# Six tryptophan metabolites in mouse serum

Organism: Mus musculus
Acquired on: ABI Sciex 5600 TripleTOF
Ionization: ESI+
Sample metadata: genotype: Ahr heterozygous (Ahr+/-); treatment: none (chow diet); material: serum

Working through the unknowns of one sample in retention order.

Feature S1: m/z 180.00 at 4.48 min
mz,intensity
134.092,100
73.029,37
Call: Likely inorganic or metal-containing ion. This scan alone may not settle the call.

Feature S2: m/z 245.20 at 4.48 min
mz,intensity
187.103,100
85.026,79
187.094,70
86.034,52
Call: Likely inorganic or metal-containing ion. This scan alone may not settle the call.

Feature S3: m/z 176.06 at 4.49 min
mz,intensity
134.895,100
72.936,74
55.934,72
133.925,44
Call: Likely inorganic or metal-containing ion. This scan alone may not settle the call.
